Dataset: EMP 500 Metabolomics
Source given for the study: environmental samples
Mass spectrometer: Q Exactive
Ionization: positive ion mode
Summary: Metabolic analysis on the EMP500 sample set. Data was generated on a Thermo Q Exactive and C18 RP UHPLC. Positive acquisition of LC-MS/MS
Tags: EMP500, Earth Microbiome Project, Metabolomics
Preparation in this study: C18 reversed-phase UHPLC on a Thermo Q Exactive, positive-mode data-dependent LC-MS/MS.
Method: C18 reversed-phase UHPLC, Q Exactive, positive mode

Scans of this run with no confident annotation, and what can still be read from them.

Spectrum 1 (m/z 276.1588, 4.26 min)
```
81.0702=16.5 C6H9+
91.0543=13.0 C7H7+
93.0698=13.4 C7H9+
105.0698=19.3 C8H9+
119.0858=21.1 C9H11+
121.1014=12.4 C9H13+
133.1013=15.9 C10H13+
147.1168=15.5 C11H15+
219.1747=45.2
276.1592=100.0 precursor
```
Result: Best ion formula, uncertain: C16H22NO3+.

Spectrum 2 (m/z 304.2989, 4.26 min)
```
58.0656=18.4 C3H8N+
91.0542=50.7 C7H7+
92.0574=1.2
212.2373=26.3 C14H30N+
213.2408=1.9
304.2992=100.0 precursor
```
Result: [M]+ of C21H38N; probably Benzododecinium, CCCCCCCCCCCC[N+](C)(C)Cc1ccccc1 or a near isomer. Likely class: Benzene and substituted derivatives.
Candidates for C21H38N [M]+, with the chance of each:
Benzododecinium, CCCCCCCCCCCC[N+](C)(C)Cc1ccccc1 (0.70)
other (0.30)

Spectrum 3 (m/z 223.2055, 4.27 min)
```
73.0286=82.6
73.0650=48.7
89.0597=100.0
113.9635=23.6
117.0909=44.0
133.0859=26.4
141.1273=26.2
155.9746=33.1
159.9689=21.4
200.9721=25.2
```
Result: Ion formula C15H27O+; adduct and structure open. This scan alone may not settle the call. Much of the strong signal is not assigned to this ion.

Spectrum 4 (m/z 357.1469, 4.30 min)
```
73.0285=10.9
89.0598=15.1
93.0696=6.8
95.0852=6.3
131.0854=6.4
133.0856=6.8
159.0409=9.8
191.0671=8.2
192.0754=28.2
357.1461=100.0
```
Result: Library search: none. No formula scored well. Fragments with one fitting formula: 131.0854 C10H11+, 95.0852 C7H11+, 93.0696 C7H9+, 89.0598 C4H9O2+, 73.0285 C3H5O2+.

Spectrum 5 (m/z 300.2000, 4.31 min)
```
81.0702=7.6 C6H9+
87.0441=8.9 C4H7O2+
89.0597=100.0 C4H9O2+
91.0542=30.1 C7H7+
93.0700=7.6 C7H9+
95.0854=10.6 C7H11+
133.0859=50.2 C6H13O3+
145.1012=9.0 C11H13+
177.1121=10.5
283.1747=30.4 C12H27O7+
```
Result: Likely Hexaethylene glycol, OCCOCCOCCOCCOCCOCCO (C12H26O7, [M+NH4]+). This scan alone may not settle the call.
Candidates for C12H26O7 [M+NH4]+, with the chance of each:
Hexaethylene glycol, OCCOCCOCCOCCOCCOCCO (0.78)
other (0.22)

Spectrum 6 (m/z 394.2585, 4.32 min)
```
69.0705=16.3 C5H9+
81.0701=18.7 C6H9+
95.0859=12.3 C7H11+
126.0220=47.3
152.0710=10.9 C8H10NO2+
212.1290=11.3 C11H18NO3+
304.2612=21.8
366.2637=21.7 C21H36NO4+
376.2492=14.8 C22H34NO4+
394.2609=100.0 precursor
```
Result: Best ion formula, uncertain: C22H36NO5+. This scan alone may not settle the call.

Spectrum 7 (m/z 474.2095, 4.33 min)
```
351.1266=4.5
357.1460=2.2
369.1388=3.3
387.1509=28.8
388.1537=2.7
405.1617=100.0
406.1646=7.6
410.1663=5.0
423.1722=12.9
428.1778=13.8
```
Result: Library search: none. Candidate ion formulas, none certain: C18H37NO11P+ (84% of fragment height).

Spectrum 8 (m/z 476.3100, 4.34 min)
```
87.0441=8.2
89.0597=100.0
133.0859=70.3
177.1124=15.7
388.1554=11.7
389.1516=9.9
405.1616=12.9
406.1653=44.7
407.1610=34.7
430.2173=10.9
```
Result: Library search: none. No formula scored well. Fragments with one fitting formula: 133.0859 C6H13O3+, 89.0597 C4H9O2+, 87.0441 C4H7O2+.

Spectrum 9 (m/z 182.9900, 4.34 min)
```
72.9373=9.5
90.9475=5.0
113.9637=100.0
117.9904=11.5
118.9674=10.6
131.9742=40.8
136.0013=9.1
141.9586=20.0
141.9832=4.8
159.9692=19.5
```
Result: Likely inorganic or metal-containing ion.

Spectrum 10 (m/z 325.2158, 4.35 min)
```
79.0544=59.0 C6H7+
91.0542=46.7 C7H7+
93.0699=69.2 C7H9+
95.0855=45.0 C7H11+
105.0699=42.7 C8H9+
117.0699=41.8 C9H9+
156.9897=84.6
223.0754=81.3
251.0704=100.0
325.2152=78.3 precursor
```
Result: Ion formula C22H29O2+; adduct and structure open.

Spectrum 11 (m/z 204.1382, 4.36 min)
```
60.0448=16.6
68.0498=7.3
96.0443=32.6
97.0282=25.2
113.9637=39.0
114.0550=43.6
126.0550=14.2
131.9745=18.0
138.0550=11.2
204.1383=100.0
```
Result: Ion formula C13H18NO+; adduct and structure open. This scan alone may not settle the call.

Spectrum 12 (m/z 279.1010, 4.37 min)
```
67.0545=61.2 C5H7+
81.0700=90.0 C6H9+
95.0855=100.0
109.1011=40.6
123.1168=20.4
137.1325=14.8
167.0854=23.2 C13H11+
195.0804=26.3 C14H11O+
223.0755=53.1 C15H11O2+
251.0701=32.6 C16H11O3+
```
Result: Best ion formula, uncertain: C18H15O3+.

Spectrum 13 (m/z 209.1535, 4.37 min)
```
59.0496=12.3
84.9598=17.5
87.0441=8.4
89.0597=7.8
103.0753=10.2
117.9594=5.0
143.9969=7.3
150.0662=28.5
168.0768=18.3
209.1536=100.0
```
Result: Ion formula C13H21O2+; adduct and structure open. This scan alone may not settle the call.

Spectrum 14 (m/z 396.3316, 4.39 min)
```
57.0703=14.6 C4H9+
71.0858=17.3 C5H11+
85.1012=16.0 C6H13+
89.0597=100.0 C4H9O2+
133.0859=64.4 C6H13O3+
151.0963=6.2 C6H15O4+
177.1121=8.7 C8H17O4+
239.1488=50.4 C10H23O6+
355.1529=12.0
379.3056=11.7 C20H43O6+
```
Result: [M+NH4]+ of C20H42O6; a weak lead is 2-[2-[2-[2-(2-decoxyethoxy)ethoxy]ethoxy]ethoxy]ethanol, CCCCCCCCCCOCCOCCOCCOCCOCCO or something close to it. Likely class: Organooxygen compounds.
Candidates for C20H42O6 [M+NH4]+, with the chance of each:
2-[2-[2-[2-(2-decoxyethoxy)ethoxy]ethoxy]ethoxy]ethanol, CCCCCCCCCCOCCOCCOCCOCCOCCO (0.52)
CCCCC(C)CCCCOCCOCCOCCOCCOCCO (0.06)
CCCCCCC(C)CCOCCOCCOCCOCCOCCO (0.05)
CC(C)CCCCCCCOCCOCCOCCOCCOCCO (0.04)
CCCCCC(C)CCCOCCOCCOCCOCCOCCO (0.04)
other (0.29)

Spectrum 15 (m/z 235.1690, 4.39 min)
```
57.0703=18.5 C4H9+
123.0440=1.5 C7H7O2+
179.1066=25.1 C11H15O2+
180.1098=1.1
235.1692=100.0 precursor
```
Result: Likely 3,5-Ditert-butyl-4-hydroxybenzaldehyde, CC(C)(C)c1cc(C=O)cc(C(C)(C)C)c1O (C15H22O2, [M+H]+).
Candidates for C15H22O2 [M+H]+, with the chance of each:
3,5-Ditert-butyl-4-hydroxybenzaldehyde, CC(C)(C)c1cc(C=O)cc(C(C)(C)C)c1O (0.88)
3,5-Di-tert-butylsalicylaldehyde, CC(C)(C)c1cc(C=O)c(O)c(C(C)(C)C)c1 (0.06)
other (0.06)
